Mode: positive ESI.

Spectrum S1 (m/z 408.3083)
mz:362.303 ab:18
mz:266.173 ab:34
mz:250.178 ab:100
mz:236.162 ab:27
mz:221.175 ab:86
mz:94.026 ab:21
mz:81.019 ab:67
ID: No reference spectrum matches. Tentative formulas, best first: C22H43NNaO4+, score 0.12. Mass differences fit CH2O2 to 362.303.

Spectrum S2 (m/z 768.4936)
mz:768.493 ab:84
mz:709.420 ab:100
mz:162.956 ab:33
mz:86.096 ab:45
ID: Tentative composition C40H76KNO8P+. Likely class: Glycerophospholipids. This ion alone may not settle the call. (p = 0.89).
Fragment ions: 86.096 C5H12N+; 162.956 C2H5KO4P+; 709.420 C37H67KO8P+ loss of C3H9N; 768.493 precursor

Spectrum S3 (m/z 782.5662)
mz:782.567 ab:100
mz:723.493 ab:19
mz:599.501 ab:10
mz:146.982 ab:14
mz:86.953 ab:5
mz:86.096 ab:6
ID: Probably PC 34:1, C42H82NO8P, as [M+Na]+. (p = 0.80).
Fragment ions: 86.096 C5H12N+; 146.982 C2H5NaO4P+; 599.501 C37H68NaO4+; 723.493 C39H73NaO8P+ loss of C3H9N; 782.567 precursor

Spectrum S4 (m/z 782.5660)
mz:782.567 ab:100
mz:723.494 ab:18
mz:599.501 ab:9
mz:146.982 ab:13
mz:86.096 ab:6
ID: Probably PC 34:1, C42H82NO8P, as [M+Na]+. (p = 0.79).
Fragment ions: 86.096 C5H12N+; 146.982 C2H5NaO4P+; 599.501 C37H68NaO4+; 723.494 C39H73NaO8P+ loss of C3H9N; 782.567 precursor

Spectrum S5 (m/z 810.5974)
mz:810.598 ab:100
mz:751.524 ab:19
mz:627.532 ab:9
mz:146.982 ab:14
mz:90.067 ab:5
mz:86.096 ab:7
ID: A weak lead: PC 36:1, C44H86NO8P, [M+Na]+. A better scan would help confirm this. (p = 0.64).
Fragment ions: 86.096 C5H12N+; 146.982 C2H5NaO4P+; 627.532 C39H72NaO4+; 751.524 C41H77NaO8P+ loss of C3H9N; 810.598 precursor

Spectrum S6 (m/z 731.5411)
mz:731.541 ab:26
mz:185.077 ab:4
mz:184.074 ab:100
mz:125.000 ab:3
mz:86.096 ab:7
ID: Composition C40H77NO8P+; not identified further. Likely class: Glycerophospholipids. What was isolated is the M+1 isotope of that ion. (p = 0.98).

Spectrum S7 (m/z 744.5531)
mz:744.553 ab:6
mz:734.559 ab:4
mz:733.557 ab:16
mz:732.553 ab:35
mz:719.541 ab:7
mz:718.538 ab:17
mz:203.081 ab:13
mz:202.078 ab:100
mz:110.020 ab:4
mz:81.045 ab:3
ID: C41H79NO8P+; most likely C41H78NO8P as [M+H]+. No structure assigned. Likely class: Glycerophospholipids. A better scan would help confirm this. (p = 0.92).
Fragment ions: 718.538 C39H77NO8P+ loss of C2H2; 744.553 precursor

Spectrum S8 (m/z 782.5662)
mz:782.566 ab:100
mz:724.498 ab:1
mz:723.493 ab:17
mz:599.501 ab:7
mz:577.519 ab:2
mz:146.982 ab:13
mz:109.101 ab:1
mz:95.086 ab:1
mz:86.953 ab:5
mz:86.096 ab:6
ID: Tentative composition C42H82NNaO8P+. Likely class: Glycerophospholipids. (p = 0.85).
Fragment ions: 86.096 C5H12N+; 95.086 C7H11+; 109.101 C8H13+; 146.982 C2H5NaO4P+; 577.519 C37H69O4+; 599.501 C37H68NaO4+; 723.493 C39H73NaO8P+ loss of C3H9N; 782.566 precursor

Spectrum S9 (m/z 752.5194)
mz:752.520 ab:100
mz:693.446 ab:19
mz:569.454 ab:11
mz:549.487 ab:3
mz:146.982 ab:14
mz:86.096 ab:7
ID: Probably PC 32:2, C40H76NO8P, as [M+Na]+. (p = 0.87).
Fragment ions: 86.096 C5H12N+; 146.982 C2H5NaO4P+; 693.446 C37H67NaO8P+ loss of C3H9N; 752.520 precursor

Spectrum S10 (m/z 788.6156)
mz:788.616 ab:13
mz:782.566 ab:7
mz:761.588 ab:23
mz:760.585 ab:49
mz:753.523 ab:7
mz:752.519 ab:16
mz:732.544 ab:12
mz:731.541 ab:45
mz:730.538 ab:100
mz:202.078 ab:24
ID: [M+H]+ of PC 36:1, C44H86NO8P. A better scan would help confirm this. (p = 0.90).
Fragment ions: 730.538 C40H77NO8P+ loss of C4H10; 760.585 C42H83NO8P+ loss of C2H4; 788.616 precursor

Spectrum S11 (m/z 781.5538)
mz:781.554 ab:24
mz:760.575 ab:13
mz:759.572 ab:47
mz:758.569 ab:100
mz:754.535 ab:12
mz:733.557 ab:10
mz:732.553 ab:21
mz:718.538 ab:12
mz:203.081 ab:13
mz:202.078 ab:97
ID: Composition C42H80NNaO8P+; not identified further. What was isolated is the M+1 isotope of that ion.

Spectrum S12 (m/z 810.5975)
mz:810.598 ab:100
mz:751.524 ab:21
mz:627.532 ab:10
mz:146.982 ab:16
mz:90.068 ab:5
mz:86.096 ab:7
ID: A weak lead: PC 36:1, C44H86NO8P, [M+Na]+. A better scan would help confirm this. (p = 0.64).
Fragment ions: 86.096 C5H12N+; 146.982 C2H5NaO4P+; 627.532 C39H72NaO4+; 751.524 C41H77NaO8P+ loss of C3H9N; 810.598 precursor

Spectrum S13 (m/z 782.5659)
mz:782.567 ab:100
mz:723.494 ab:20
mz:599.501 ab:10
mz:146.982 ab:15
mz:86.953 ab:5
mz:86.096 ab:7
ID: Probably PC 34:1, C42H82NO8P, as [M+Na]+. (p = 0.80).
Fragment ions: 86.096 C5H12N+; 146.982 C2H5NaO4P+; 599.501 C37H68NaO4+; 723.494 C39H73NaO8P+ loss of C3H9N; 782.567 precursor

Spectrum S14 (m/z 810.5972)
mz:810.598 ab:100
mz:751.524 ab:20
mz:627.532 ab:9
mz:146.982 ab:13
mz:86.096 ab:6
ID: A weak lead: PC 36:1, C44H86NO8P, [M+Na]+. A better scan would help confirm this. (p = 0.64).
Fragment ions: 86.096 C5H12N+; 146.982 C2H5NaO4P+; 627.532 C39H72NaO4+; 751.524 C41H77NaO8P+ loss of C3H9N; 810.598 precursor

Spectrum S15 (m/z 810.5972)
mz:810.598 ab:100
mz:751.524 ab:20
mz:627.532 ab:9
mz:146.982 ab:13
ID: A weak lead: PC 36:1, C44H86NO8P, [M+Na]+. (p = 0.68).
Fragment ions: 146.982 C2H5NaO4P+; 627.532 C39H72NaO4+; 751.524 C41H77NaO8P+ loss of C3H9N; 810.598 precursor

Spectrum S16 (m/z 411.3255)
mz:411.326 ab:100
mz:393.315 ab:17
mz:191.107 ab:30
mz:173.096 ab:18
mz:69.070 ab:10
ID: Composition C28H43O2+; not identified further. Likely class: Steroids and steroid derivatives. (p = 1.00).
Possible structures (probability): 26% Ergosterol peroxide, CC(C)C(C)C=CC(C)C1CCC2C1(C)CCC1C23C=CC2(CC(O)CCC12C)OO3 as [M+H-H2O]+; 12% C=C(CCC(C)C1CCC2C3=C(CCC21C)C1(C)CCC(O)CC1=CC3=O)C(C)C as [M+H]+ (in silico); 62% not listed
Fragment ions: 69.070 C5H9+; 173.096 C12H13O+; 191.107 C12H15O2+; 393.315 C28H41O+ loss of H2O; 411.326 precursor

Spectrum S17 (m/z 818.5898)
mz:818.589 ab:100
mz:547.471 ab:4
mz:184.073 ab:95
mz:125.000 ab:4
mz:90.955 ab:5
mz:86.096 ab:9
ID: Probably PC 36:2;O2, C44H84NO10P, as [M+H]+. (p = 0.82).
Fragment ions: 86.096 C5H12N+; 184.073 C5H15NO4P+; 547.471 C35H63O4+; 818.589 precursor

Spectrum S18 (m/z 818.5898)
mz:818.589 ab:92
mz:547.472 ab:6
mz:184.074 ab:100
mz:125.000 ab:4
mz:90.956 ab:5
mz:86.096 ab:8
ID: Probably PC 36:2;O2, C44H84NO10P, as [M+H]+. (p = 0.81).
Fragment ions: 86.096 C5H12N+; 125.000 C2H6O4P+; 184.074 C5H15NO4P+; 547.472 C35H63O4+; 818.589 precursor

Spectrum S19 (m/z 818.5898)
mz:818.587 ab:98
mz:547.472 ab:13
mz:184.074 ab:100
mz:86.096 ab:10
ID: A weak lead: PC 36:2;O2, C44H84NO10P, [M+H]+. (p = 0.68).
Fragment ions: 86.096 C5H12N+; 184.074 C5H15NO4P+; 547.472 C35H63O4+; 818.587 precursor

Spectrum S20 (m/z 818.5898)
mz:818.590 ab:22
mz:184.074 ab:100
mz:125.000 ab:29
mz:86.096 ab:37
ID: A weak lead: PC 36:2;O2, C44H84NO10P, [M+H]+. (p = 0.67).
Fragment ions: 86.096 C5H12N+; 125.000 C2H6O4P+; 184.074 C5H15NO4P+; 818.590 precursor

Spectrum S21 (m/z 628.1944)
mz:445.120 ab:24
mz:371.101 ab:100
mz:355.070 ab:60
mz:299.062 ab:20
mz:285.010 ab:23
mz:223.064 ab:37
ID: Likely siloxane background ion. (p = 0.95).

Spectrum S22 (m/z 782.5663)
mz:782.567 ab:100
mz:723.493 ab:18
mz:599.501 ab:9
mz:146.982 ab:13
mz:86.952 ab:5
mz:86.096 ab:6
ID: Probably PC 34:1, C42H82NO8P, as [M+Na]+. (p = 0.80).
Fragment ions: 86.096 C5H12N+; 146.982 C2H5NaO4P+; 599.501 C37H68NaO4+; 723.493 C39H73NaO8P+ loss of C3H9N; 782.567 precursor

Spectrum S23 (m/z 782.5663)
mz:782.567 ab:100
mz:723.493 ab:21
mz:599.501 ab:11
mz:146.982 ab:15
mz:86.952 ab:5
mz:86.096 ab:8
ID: Probably PC 34:1, C42H82NO8P, as [M+Na]+. (p = 0.80).
Fragment ions: 86.096 C5H12N+; 146.982 C2H5NaO4P+; 599.501 C37H68NaO4+; 723.493 C39H73NaO8P+ loss of C3H9N; 782.567 precursor

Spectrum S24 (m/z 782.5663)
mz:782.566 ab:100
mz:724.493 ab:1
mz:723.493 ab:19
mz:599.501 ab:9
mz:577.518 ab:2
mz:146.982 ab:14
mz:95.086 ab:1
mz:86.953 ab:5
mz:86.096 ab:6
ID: Probably PC 34:1, C42H82NO8P, as [M+Na]+. (p = 0.80).
Fragment ions: 86.096 C5H12N+; 95.086 C7H11+; 146.982 C2H5NaO4P+; 599.501 C37H68NaO4+; 723.493 C39H73NaO8P+ loss of C3H9N; 782.566 precursor

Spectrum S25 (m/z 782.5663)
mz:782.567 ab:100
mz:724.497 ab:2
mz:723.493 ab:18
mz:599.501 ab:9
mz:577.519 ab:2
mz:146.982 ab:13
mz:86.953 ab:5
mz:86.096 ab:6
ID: Probably PC 34:1, C42H82NO8P, as [M+Na]+. (p = 0.80).
Fragment ions: 86.096 C5H12N+; 146.982 C2H5NaO4P+; 577.519 C37H69O4+; 599.501 C37H68NaO4+; 723.493 C39H73NaO8P+ loss of C3H9N; 782.567 precursor

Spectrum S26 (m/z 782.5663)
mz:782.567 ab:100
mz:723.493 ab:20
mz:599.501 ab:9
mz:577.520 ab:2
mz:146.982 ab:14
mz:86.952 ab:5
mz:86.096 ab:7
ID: Probably PC 34:1, C42H82NO8P, as [M+Na]+. (p = 0.80).
Fragment ions: 86.096 C5H12N+; 146.982 C2H5NaO4P+; 577.520 C37H69O4+; 599.501 C37H68NaO4+; 723.493 C39H73NaO8P+ loss of C3H9N; 782.567 precursor

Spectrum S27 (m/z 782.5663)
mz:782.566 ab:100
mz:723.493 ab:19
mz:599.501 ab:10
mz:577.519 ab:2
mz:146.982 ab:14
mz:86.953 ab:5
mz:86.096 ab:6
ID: Probably PC 34:1, C42H82NO8P, as [M+Na]+. (p = 0.80).
Fragment ions: 86.096 C5H12N+; 146.982 C2H5NaO4P+; 577.519 C37H69O4+; 599.501 C37H68NaO4+; 723.493 C39H73NaO8P+ loss of C3H9N; 782.566 precursor

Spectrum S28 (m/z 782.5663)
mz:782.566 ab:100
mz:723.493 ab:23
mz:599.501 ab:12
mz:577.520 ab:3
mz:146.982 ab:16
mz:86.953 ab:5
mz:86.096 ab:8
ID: Probably PC 34:1, C42H82NO8P, as [M+Na]+. (p = 0.80).
Fragment ions: 86.096 C5H12N+; 146.982 C2H5NaO4P+; 577.520 C37H69O4+; 599.501 C37H68NaO4+; 723.493 C39H73NaO8P+ loss of C3H9N; 782.566 precursor

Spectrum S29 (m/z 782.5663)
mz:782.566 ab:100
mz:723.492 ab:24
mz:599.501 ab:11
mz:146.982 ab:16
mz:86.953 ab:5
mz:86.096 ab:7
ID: Probably PC 34:1, C42H82NO8P, as [M+Na]+. (p = 0.80).
Fragment ions: 86.096 C5H12N+; 146.982 C2H5NaO4P+; 599.501 C37H68NaO4+; 723.492 C39H73NaO8P+ loss of C3H9N; 782.566 precursor

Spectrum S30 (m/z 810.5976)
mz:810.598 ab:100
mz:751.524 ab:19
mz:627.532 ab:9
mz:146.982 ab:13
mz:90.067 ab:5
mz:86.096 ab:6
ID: Probably PC 36:1, C44H86NO8P, as [M+Na]+. A better scan would help confirm this. (p = 0.77).
Fragment ions: 86.096 C5H12N+; 146.982 C2H5NaO4P+; 627.532 C39H72NaO4+; 751.524 C41H77NaO8P+ loss of C3H9N; 810.598 precursor

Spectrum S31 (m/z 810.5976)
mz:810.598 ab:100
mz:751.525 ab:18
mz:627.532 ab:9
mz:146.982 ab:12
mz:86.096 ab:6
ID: Probably PC 36:1, C44H86NO8P, as [M+Na]+. A better scan would help confirm this. (p = 0.77).
Fragment ions: 86.096 C5H12N+; 146.982 C2H5NaO4P+; 627.532 C39H72NaO4+; 751.525 C41H77NaO8P+ loss of C3H9N; 810.598 precursor

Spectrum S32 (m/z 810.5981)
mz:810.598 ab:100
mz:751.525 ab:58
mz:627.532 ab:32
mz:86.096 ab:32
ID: Probably PC 36:1, C44H86NO8P, as [M+Na]+. (p = 0.82).
Fragment ions: 86.096 C5H12N+; 627.532 C39H72NaO4+; 751.525 C41H77NaO8P+ loss of C3H9N; 810.598 precursor

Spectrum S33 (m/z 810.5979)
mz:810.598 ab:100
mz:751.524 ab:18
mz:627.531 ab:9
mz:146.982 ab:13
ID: A weak lead: PC 36:1, C44H86NO8P, [M+Na]+. (p = 0.68).
Fragment ions: 146.982 C2H5NaO4P+; 627.531 C39H72NaO4+; 751.524 C41H77NaO8P+ loss of C3H9N; 810.598 precursor

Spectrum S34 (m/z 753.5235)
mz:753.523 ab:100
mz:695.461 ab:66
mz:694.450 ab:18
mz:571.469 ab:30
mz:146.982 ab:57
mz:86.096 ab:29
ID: [M+Na]+ of PC 32:2, C40H76NO8P. What was isolated is the M+1 isotope of that ion. (p = 0.91).
